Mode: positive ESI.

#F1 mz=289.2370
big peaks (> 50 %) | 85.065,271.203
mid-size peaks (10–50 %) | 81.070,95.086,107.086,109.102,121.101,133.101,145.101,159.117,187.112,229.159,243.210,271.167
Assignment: Tentative composition C16H33O4+. Observed at 609 s.

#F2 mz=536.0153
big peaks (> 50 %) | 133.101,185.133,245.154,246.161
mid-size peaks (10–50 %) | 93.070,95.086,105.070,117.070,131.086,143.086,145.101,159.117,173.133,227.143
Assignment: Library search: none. No formula scored well. Low-mass fragments fit 173.133 C13H17+, 159.117 C12H15+, 145.101 C11H13+, 143.086 C11H11+, 133.101 C10H13+, 131.086 C10H11+, 117.070 C9H9+, 105.070 C8H9+, 95.086 C7H11+, 93.070 C7H9+. Observed at 601 s.

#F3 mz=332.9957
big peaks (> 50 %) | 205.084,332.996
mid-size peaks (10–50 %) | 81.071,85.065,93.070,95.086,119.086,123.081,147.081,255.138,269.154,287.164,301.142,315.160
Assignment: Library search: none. No formula scored well. Low-mass fragments fit 123.081 C8H11O+, 119.086 C9H11+, 95.086 C7H11+, 93.070 C7H9+, 85.065 C5H9O+, 81.071 C6H9+. Observed at 402 s.

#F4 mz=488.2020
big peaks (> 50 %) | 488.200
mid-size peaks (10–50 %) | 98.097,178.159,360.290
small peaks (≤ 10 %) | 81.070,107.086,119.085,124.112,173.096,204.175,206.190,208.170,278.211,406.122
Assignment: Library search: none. No formula scored well. Low-mass fragments fit 124.112 C8H14N+, 119.085 C9H11+, 107.086 C8H11+, 98.097 C6H12N+, 81.070 C6H9+. Observed at 479 s.

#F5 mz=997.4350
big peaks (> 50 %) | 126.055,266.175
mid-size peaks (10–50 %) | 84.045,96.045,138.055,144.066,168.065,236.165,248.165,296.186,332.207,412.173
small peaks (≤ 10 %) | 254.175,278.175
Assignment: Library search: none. No formula scored well. Low-mass fragments fit 144.066 C6H10NO3+, 138.055 C7H8NO2+, 126.055 C6H8NO2+, 96.045 C5H6NO+, 84.045 C4H6NO+. Observed at 460 s.

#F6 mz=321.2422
big peaks (> 50 %) | 107.086 [C8H11+],109.101 [C8H13+],149.133 [C11H17+],303.232
mid-size peaks (10–50 %) | 81.070 [C6H9+],93.070 [C7H9+],95.086 [C7H11+],121.101 [C9H13+],123.117 [C9H15+],135.117 [C10H15+],147.117 [C11H15+],257.226 [C19H29+ loss of CH2O2 + H2O],285.221 [C20H29O+ loss of 2 H2O],321.244 [precursor]
Assignment: C20H33O3+; most likely C20H32O3 as [M+H]+. No structure assigned. Confidence 0.84. Observed at 605 s.

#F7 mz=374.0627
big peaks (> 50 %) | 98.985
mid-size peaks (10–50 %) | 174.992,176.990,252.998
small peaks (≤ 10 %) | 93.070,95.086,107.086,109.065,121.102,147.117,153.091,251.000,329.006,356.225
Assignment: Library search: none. Formula candidates: C14H17NO9P+ 0.33. Low-mass fragments fit 95.086 C7H11+. Observed at 543 s.

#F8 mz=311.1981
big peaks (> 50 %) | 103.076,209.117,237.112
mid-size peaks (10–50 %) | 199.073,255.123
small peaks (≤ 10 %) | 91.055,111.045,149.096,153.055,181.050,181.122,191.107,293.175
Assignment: Tentative composition C14H32O5P+. The call may need more than this one scan. Some main peaks are unassigned, so the spectrum may be mixed. Observed at 538 s.

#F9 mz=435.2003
big peaks (> 50 %) | 435.200 [precursor]
mid-size peaks (10–50 %) | 81.071 [C6H9+],93.071 [C7H9+],95.086 [C7H11+],98.097,109.065 [C7H9O+],119.086 [C9H11+],123.081 [C8H11O+],135.080 [C9H11O+],173.096 [C12H13O+],189.091 [C12H13O2+],363.154,371.186 [C22H27O5+ loss of CH2O2 + H2O],417.190 [C23H29O7+ loss of H2O]
Assignment: Tentative composition C23H31O8+. Confidence 0.86. Observed at 387 s.

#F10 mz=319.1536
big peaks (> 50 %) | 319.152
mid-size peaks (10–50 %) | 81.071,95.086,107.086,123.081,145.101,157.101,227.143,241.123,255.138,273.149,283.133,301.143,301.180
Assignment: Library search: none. No formula scored well. Precursor loses H2O to 301.143, CH2O2 to 273.149, CH2O2 + H2O to 255.138, C6H10O5 to 157.101. Low-mass fragments fit 157.101 C12H13+, 145.101 C11H13+, 123.081 C8H11O+, 107.086 C8H11+, 95.086 C7H11+, 81.071 C6H9+. Observed at 396 s.

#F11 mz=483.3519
big peaks (> 50 %) | 117.091 [C6H13O2+]
mid-size peaks (10–50 %) | 81.071 [C6H9+],95.086 [C7H11+],115.076 [C6H11O2+],119.086 [C9H11+],175.133 [C9H19O3+]
small peaks (≤ 10 %) | 85.066 [C5H9O+],97.066 [C6H9O+],99.081 [C6H11O+],105.071 [C8H9+],107.086 [C8H11+],121.102 [C9H13+],145.101 [C11H13+],233.176 [C12H25O4+]
Assignment: [M+H]+ of C24H50O9; probably PPG (8), CC(O)COC(C)COC(C)COC(C)COC(C)COC(C)COC(C)COC(C)CO or a near isomer. Class: Organooxygen compounds. Confidence 0.87. Observed at 459 s.
Structure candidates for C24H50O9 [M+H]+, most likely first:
- PPG (8), CC(O)COC(C)COC(C)COC(C)COC(C)COC(C)COC(C)COC(C)CO 32%
- CC(O)COC(C)COC(C)COC(C)COCC(C)OCC(C)OCC(C)OCC(C)O 6%
- other 62%

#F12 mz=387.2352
big peaks (> 50 %) | 387.235 [precursor]
small peaks (≤ 10 %) | 81.070 [C6H9+],83.050 [C5H7O+],95.050 [C6H7O+],95.086 [C7H11+],100.112,105.070 [C8H9+],107.086 [C8H11+],119.086 [C9H11+],145.101 [C11H13+],323.164,334.174,341.175,369.170
Assignment: C18H36NaO7+; most likely C18H36O7 as [M+Na]+. No structure assigned. This ion alone may not settle the call. Confidence 0.77. Observed at 382 s.

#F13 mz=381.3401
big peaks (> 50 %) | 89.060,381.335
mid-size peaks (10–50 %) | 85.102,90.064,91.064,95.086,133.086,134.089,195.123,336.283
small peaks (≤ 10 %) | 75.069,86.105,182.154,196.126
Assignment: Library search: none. No formula scored well. Precursor loses C2H7N to 336.283. Low-mass fragments fit 133.086 C6H13O3+, 95.086 C7H11+, 89.060 C4H9O2+, 85.102 C6H13+. Often a marker: 133.086 (polyethylene glycol unit), 89.060 (polyethylene glycol unit); isomers are possible. Observed at 617 s.

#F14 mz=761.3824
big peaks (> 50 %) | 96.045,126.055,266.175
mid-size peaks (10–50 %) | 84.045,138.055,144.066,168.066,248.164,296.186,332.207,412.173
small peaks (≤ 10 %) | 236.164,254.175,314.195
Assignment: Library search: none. No formula scored well. Low-mass fragments fit 168.066 C8H10NO3+, 144.066 C6H10NO3+, 138.055 C7H8NO2+, 126.055 C6H8NO2+, 96.045 C5H6NO+, 84.045 C4H6NO+. Observed at 469 s.

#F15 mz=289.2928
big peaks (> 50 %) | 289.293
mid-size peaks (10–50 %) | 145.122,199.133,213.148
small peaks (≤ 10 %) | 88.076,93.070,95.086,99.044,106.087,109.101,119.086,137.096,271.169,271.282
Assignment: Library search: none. No formula scored well. Precursor loses H2O to 271.282. Low-mass fragments fit 88.076 C4H10NO+. Observed at 552 s.

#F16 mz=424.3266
big peaks (> 50 %) | 157.122 [C9H17O2+]
mid-size peaks (10–50 %) | 81.070 [C6H9+],99.081 [C6H11O+],115.076 [C6H11O2+],117.092 [C6H13O2+]
small peaks (≤ 10 %) | 93.070 [C7H9+],95.086 [C7H11+],101.096 [C6H13O+],107.086 [C8H11+],109.102 [C8H13+],119.086 [C9H11+],155.143 [C10H19O+],175.134 [C9H19O3+],407.300 [C21H43O7+ loss of NH3]
Assignment: Tentatively C=CCOCC(C)OCC(C)OCC(C)OCC(C)OCC(C)OCC(C)O or a related isomer (C21H42O7, [M+NH4]+). Confidence 0.50. Observed at 539 s.
Structure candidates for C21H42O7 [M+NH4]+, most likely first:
- C=CCOCC(C)OCC(C)OCC(C)OCC(C)OCC(C)OCC(C)O 41%
- other 59%

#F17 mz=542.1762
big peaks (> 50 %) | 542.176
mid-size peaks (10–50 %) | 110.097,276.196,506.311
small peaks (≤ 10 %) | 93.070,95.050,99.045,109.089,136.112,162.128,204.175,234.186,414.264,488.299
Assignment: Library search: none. No formula scored well. Low-mass fragments fit 162.128 C11H16N+, 136.112 C9H14N+, 110.097 C7H12N+, 99.045 C5H7O2+, 95.050 C6H7O+, 93.070 C7H9+. Observed at 412 s.

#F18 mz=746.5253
big peaks (> 50 %) | 131.070 [C6H11O3+]
mid-size peaks (10–50 %) | 103.076 [C5H11O2+],117.091 [C6H13O2+]
small peaks (≤ 10 %) | 115.076,175.133 [C9H19O3+],184.074,189.112 [C9H17O4+]
Assignment: C36H76NO14+; most likely C36H72O14 as [M+NH4]+. No structure assigned. Confidence 0.74. Observed at 585 s.
Structure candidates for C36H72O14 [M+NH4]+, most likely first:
- CC(O)COC(C)COC(C)COC(C)COC(C)COC(C)COC(C)COC(C)COC(C)COC(C)COC(C)COC(C)C(=O)O (in silico) 10%
- CC(O)COC(C)COC(C)COC(C)COC(C)COC(C)COC(C)COC(C)COC(C)COC(C)COC(C)COCCC(=O)O 5%
- other 85%

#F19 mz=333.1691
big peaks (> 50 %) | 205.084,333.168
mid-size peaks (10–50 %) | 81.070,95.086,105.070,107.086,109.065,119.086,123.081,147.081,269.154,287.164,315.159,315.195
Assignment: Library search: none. No formula scored well. Precursor loses H2O to 315.159, CH2O2 to 287.164, CH2O2 + H2O to 269.154. Low-mass fragments fit 123.081 C8H11O+, 119.086 C9H11+, 109.065 C7H9O+, 107.086 C8H11+, 105.070 C8H9+, 95.086 C7H11+, 81.070 C6H9+. Observed at 398 s.

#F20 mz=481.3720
big peaks (> 50 %) | 89.060 [C4H9O2+]
mid-size peaks (10–50 %) | 85.102 [C6H13+],87.045 [C4H7O2+],133.086 [C6H13O3+]
small peaks (≤ 10 %) | 83.086 [C6H11+],87.081,97.102,99.117,117.091,131.107 [C7H15O2+],141.164,177.112 [C8H17O4+],195.123,229.216 [C14H29O2+]
Assignment: C25H53O8+; most likely C25H52O8 as [M+H]+. No structure assigned. Class: Organooxygen compounds. Confidence 0.90. Observed at 633 s.
Structure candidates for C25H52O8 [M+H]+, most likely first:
- CCCCCCCCCCOCCOCCOCCOCCOCCOCCOCCOC 6%
- CCCCCCCCCCOCCOCCOCC(C)OCCOCCOCCOCCO (in silico) 6%
- other 88%

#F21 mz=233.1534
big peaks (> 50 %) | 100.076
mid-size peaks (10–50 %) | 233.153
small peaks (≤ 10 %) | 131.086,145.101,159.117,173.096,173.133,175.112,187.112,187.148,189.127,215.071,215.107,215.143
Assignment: Ion formula C15H21O2+; adduct and structure open. Some main peaks are unassigned, so the spectrum may be mixed. Observed at 422 s.

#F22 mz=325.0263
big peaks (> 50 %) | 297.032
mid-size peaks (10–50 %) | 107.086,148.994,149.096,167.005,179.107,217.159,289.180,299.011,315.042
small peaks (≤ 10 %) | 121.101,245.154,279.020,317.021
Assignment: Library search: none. No formula scored well. Precursor loses CO to 297.032, C6H8O6 to 148.994. Low-mass fragments fit 121.101 C9H13+, 107.086 C8H11+. Observed at 472 s.

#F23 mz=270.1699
big peaks (> 50 %) | 105.034 [C7H5O+],207.138 [C13H19O2+ loss of CH5NO2],235.133 [C14H19O3+ loss of H2O + NH3],235.169,253.143
mid-size peaks (10–50 %) | 95.086 [C7H11+],147.117 [C11H15+],149.060,159.117 [C12H15+],189.128 [C13H17O+ loss of CH7NO3],196.133 [C11H18NO2+ loss of C3H6O2],217.123 [C14H17O2+ loss of 2 H2O + NH3],217.159,252.169
Assignment: Tentative composition C14H24NO4+. Confidence 0.76. Observed at 434 s.

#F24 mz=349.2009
big peaks (> 50 %) | 349.200 [precursor]
mid-size peaks (10–50 %) | 95.086 [C7H11+],133.101 [C10H13+],145.101 [C11H13+],157.101 [C12H13+],239.143 [C17H19O+],257.153,285.149 [C18H21O3+ loss of C2H8O2],285.185 [C19H25O2+ loss of CH2O2 + H2O],303.159 [C18H23O4+ loss of C2H6O],313.143,313.180 [C20H25O3+ loss of 2 H2O],331.154,331.191 [C20H27O4+ loss of H2O]
Assignment: C20H29O5+; most likely C20H28O5 as [M+H]+. No structure assigned. Confidence 0.86. Observed at 393 s.

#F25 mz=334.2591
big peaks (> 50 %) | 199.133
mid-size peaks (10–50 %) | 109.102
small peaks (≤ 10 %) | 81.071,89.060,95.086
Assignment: C17H36NO5+; most likely C17H32O5 as [M+NH4]+. No structure assigned. Some main peaks are unassigned, so the spectrum may be mixed. Observed at 594 s.

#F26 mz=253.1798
big peaks (> 50 %) | 98.985,105.034 [C7H5O+],109.102 [C8H13+],163.075,195.138 [C12H19O2+ loss of C3H6O],197.117 [C11H17O3+ loss of C4H8]
mid-size peaks (10–50 %) | 95.086 [C7H11+],107.086 [C8H11+],119.086 [C9H11+],139.075 [C8H11O2+],149.133 [C11H17+],179.107 [C11H15O2+ loss of C4H10O],235.169 [C15H23O2+ loss of H2O],253.181 [precursor]
Assignment: C15H25O3+; most likely C15H24O3 as [M+H]+. No structure assigned. Confidence 0.91. Observed at 562 s.

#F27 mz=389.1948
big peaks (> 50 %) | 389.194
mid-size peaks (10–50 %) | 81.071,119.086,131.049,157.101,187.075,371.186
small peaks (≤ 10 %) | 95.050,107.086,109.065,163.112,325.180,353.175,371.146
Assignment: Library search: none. No formula scored well. Precursor loses H2O to 371.186, 2 H2O to 353.175, CH2O2 + H2O to 325.180. Low-mass fragments fit 157.101 C12H13+, 119.086 C9H11+, 109.065 C7H9O+, 107.086 C8H11+, 95.050 C6H7O+, 81.071 C6H9+. Observed at 435 s.

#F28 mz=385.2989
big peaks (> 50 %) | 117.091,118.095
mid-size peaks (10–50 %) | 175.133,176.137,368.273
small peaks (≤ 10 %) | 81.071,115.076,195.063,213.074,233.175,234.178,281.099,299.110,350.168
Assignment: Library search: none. No formula scored well. Precursor loses NH3 to 368.273. Low-mass fragments fit 117.091 C6H13O2+, 115.076 C6H11O2+, 81.071 C6H9+. Observed at 369 s.

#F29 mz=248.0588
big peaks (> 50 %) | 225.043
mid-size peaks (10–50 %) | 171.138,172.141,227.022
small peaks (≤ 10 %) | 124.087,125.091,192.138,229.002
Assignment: Likely siloxane background ion. Confidence 0.95. Observed at 588 s.

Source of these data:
Source given for the study: environmental samples
Instrument: Q Exactive
Preparation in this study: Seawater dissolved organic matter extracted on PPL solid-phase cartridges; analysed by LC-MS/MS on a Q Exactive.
Sample: extract: PPL solid phase extraction; material: seawater dissolved organic matter (PPL extract); setting: coastal survey (SMART)
Study: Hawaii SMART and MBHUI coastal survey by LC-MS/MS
